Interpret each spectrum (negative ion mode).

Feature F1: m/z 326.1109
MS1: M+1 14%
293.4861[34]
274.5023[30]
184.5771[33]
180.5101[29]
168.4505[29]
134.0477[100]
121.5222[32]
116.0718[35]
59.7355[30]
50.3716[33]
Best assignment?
Ion C12H16N5O6-, likely [M-H]- of C12H17N5O6; structure open. Much of the strong signal is not assigned to this ion. RT = 2.5 min Collision energy 77.

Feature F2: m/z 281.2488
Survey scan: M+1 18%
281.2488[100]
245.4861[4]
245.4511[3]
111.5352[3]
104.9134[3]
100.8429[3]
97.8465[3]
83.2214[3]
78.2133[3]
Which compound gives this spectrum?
The ion is C18H33O2-. A better scan would help confirm this. RT = 2.6 min Collision energy 77.

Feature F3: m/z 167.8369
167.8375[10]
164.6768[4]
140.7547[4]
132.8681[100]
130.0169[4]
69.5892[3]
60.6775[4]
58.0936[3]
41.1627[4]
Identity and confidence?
Reads as inorganic or metal-containing ion. A better scan would help confirm this. Estimated probability 0.78. RT = 2.6 min Collision energy 77.

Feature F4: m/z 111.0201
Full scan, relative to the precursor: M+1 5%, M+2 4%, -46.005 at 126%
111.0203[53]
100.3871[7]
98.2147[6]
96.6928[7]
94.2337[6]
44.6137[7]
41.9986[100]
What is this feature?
The ion is C4H3N2O2-. A better scan would help confirm this. Estimated probability 0.98. RT = 2.6 min Collision energy 77.
Peak formulas, by exact mass: 41.9986: CNO- loss of C3H3NO; 111.0203: C4H3N2O2- (precursor)

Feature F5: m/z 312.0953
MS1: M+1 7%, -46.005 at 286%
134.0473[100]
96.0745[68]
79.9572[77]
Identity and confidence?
Tentative composition C11H14N5O6-. RT = 2.5 min Collision energy 77.

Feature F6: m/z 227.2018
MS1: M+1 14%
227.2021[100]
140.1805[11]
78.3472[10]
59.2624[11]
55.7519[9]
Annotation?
The ion is C14H27O2-. A better scan would help confirm this. RT = 2.6 min Collision energy 77.

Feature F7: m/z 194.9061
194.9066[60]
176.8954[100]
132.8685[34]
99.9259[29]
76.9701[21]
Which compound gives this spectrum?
Reads as inorganic or metal-containing ion. Estimated probability 0.80. RT = 2.6 min Collision energy 77.

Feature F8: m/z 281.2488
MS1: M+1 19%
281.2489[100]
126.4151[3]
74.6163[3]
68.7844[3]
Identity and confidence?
The ion is C18H33O2-. A better scan would help confirm this. RT = 2.5 min Collision energy 77.

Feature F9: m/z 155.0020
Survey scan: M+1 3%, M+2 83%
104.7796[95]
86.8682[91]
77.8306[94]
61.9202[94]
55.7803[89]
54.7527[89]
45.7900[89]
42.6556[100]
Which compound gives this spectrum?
Tentative composition C3H7O5S-. A better scan would help confirm this. Much of the strong signal is not assigned to this ion. RT = 2.5 min Collision energy 77.

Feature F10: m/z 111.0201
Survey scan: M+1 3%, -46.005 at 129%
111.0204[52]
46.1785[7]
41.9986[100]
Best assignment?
The ion is C4H3N2O2-. A better scan would help confirm this. Estimated probability 0.98. RT = 2.5 min Collision energy 77.
Peak formulas, by exact mass: 41.9986: CNO- loss of C3H3NO; 111.0204: C4H3N2O2- (precursor)

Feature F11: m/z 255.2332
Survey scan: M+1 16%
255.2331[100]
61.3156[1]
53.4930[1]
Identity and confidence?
Tentative composition C16H31O2-. A better scan would help confirm this. RT = 2.6 min Collision energy 77.

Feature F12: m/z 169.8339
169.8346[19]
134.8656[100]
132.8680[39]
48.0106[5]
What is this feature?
Reads as inorganic or metal-containing ion. A better scan would help confirm this. Estimated probability 0.78. RT = 2.5 min Collision energy 77.

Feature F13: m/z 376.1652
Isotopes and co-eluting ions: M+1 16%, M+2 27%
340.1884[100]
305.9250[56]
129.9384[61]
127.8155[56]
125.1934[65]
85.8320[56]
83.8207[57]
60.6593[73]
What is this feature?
The ion is C16H27ClN3O5-. Another ion of the same compound would help confirm this. Much of the strong signal is not assigned to this ion. RT = 2.6 min Collision energy 77.

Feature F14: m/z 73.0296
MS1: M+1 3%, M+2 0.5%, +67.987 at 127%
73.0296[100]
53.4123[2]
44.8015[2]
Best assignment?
The ion is C3H5O2-. A better scan would help confirm this. RT = 2.5 min Collision energy 77.

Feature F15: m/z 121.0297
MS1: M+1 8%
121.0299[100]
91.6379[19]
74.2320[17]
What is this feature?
Tentative composition C7H5O2-. A better scan would help confirm this. RT = 2.5 min Collision energy 77.

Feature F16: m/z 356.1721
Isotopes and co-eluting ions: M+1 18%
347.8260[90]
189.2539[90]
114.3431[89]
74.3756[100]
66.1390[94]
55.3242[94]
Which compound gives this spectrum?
Tentative composition C17H26NO7-. A better scan would help confirm this. Much of the strong signal is not assigned to this ion. RT = 2.6 min Collision energy 77.

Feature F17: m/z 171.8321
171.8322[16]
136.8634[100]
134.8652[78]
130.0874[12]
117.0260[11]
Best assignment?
Reads as inorganic or metal-containing ion. A better scan would help confirm this. Estimated probability 0.78. RT = 2.6 min Collision energy 77.

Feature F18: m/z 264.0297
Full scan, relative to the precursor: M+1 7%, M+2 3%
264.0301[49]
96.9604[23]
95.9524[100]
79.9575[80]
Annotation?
Likely Avibactam, NC(=O)C1CCC2CN1C(=O)N2OS(=O)(=O)O (C7H11N3O6S, [M-H]-). Estimated probability 0.80. RT = 2.6 min Collision energy 77.
Peak formulas, by exact mass: 96.9604: HO4S- hydrogen sulfate; 264.0301: C7H10N3O6S- (precursor)
Ranked candidates for C7H11N3O6S [M-H]-: Avibactam, NC(=O)C1CCC2CN1C(=O)N2OS(=O)(=O)O: 80%; none of these: 20%

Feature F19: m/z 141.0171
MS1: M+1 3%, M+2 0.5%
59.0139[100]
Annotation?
Tentative composition C4H6NaO4-. Another ion of the same compound would help confirm this. Estimated probability 0.86. RT = 2.5 min Collision energy 77.
Peak formulas, by exact mass: 59.0139: C2H3O2- loss of C2H3NaO2

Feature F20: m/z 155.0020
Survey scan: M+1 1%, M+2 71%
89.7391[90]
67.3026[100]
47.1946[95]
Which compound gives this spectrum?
Tentative composition C3H7O5S-. A better scan would help confirm this. Much of the strong signal is not assigned to this ion. RT = 2.6 min Collision energy 77.

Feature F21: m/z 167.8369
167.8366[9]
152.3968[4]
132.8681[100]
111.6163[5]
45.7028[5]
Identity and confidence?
Reads as inorganic or metal-containing ion. A better scan would help confirm this. Estimated probability 0.78. RT = 2.5 min Collision energy 77.

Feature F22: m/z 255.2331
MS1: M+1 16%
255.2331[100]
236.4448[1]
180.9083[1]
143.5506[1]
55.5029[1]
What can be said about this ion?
The ion is C16H31O2-. A better scan would help confirm this. RT = 2.5 min Collision energy 77.

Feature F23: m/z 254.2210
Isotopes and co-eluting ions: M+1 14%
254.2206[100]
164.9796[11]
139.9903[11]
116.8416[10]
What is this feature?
The ion is C16H29O2-. What was isolated is the M+1 isotope of that ion. RT = 2.6 min Collision energy 77.

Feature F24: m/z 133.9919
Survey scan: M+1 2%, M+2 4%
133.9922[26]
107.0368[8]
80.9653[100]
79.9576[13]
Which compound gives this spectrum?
Likely 2-cyanoethanesulfonic acid, N#CCCS(=O)(=O)O (C3H5NO3S, [M-H]-). Likely class: Organic sulfonic acids and derivatives. Estimated probability 0.78. RT = 2.5 min Collision energy 77.
Peak formulas, by exact mass: 80.9653: HO3S- loss of C3H3N; 133.9922: C3H4NO3S- (precursor)
Ranked candidates for C3H5NO3S [M-H]-: 2-cyanoethanesulfonic acid, N#CCCS(=O)(=O)O: 78%; none of these: 22%

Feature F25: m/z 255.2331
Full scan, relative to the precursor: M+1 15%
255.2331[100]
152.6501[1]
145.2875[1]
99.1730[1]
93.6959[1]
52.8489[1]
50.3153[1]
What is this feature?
The ion is C16H31O2-. A better scan would help confirm this. RT = 2.5 min Collision energy 77.

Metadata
Sample origin: Escherichia coli
Instrument: Thermo Orbitrap Exploris 240
Dose: 4x MIC
Strain: clinical isolate
Material: bacterial cell pellet
Time: 0 h
Title: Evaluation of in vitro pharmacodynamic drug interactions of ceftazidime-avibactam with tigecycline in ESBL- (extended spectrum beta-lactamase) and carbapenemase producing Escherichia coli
